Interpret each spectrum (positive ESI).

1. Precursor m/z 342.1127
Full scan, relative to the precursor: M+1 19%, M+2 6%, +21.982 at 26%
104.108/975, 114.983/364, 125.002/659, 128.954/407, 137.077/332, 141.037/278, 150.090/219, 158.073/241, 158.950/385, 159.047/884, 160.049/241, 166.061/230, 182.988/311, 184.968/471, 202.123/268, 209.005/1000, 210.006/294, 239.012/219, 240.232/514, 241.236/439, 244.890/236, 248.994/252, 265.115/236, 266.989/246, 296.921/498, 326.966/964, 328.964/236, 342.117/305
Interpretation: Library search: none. No confident formula. Low-mass fragments fit 104.108 C5H14NO+. Often a marker: 104.108 (choline); isomers are possible. Eluted at 643 s. CE 15.

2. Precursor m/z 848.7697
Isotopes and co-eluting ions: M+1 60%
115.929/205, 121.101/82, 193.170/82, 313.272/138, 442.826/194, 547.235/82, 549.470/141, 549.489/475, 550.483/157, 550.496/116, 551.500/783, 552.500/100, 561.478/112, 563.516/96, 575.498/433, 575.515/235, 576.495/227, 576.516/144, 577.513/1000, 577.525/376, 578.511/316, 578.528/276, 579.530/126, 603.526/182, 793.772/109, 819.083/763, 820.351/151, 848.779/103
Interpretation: Tentative composition C53H102NO6+. A better scan would help confirm this. Eluted at 952 s. CE 15.

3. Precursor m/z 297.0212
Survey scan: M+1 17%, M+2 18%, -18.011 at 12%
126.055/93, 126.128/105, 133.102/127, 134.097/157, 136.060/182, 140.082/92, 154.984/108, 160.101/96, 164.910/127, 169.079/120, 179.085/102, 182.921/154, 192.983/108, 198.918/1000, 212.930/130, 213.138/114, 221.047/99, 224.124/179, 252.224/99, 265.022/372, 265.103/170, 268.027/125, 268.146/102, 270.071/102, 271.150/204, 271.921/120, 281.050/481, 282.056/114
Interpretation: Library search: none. No confident formula. Eluted at 849 s. CE 15.

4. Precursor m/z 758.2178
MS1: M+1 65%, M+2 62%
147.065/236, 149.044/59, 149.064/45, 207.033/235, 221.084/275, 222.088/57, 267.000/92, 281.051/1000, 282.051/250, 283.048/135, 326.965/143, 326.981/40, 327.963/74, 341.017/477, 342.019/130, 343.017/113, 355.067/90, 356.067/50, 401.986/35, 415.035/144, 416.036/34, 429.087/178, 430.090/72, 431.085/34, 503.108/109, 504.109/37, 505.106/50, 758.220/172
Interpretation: Reads as siloxane background ion. Confidence 0.95. Eluted at 703 s. CE 15.

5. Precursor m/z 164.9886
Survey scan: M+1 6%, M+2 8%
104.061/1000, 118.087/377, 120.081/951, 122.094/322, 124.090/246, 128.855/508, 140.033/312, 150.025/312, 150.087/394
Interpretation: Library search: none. No confident formula. Eluted at 534 s. CE 15.

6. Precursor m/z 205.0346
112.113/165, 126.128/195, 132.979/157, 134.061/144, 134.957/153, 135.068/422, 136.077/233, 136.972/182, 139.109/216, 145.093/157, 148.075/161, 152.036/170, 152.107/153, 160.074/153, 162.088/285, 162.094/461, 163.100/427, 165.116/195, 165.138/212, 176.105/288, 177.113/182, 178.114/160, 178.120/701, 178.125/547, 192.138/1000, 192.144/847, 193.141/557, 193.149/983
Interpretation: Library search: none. No confident formula. Neutral losses: C5H8 to 136.972. Eluted at 883 s. CE 15.

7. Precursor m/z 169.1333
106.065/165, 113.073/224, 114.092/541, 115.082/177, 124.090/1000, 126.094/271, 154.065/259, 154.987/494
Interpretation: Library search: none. No confident formula. Low-mass fragments fit 114.092 C6H12NO+. Eluted at 600 s. CE 15.

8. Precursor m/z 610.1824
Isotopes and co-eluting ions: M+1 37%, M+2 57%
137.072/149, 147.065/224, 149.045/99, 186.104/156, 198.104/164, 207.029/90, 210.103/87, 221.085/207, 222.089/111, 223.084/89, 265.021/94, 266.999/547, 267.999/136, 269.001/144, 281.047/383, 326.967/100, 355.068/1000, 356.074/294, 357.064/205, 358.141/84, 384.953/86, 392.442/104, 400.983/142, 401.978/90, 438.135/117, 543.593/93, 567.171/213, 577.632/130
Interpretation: Reads as siloxane background ion. A better scan would help confirm this. Confidence 0.93. Eluted at 721 s. CE 15.

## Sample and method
Mass spectrometer: Waters SYNAPT G2-S
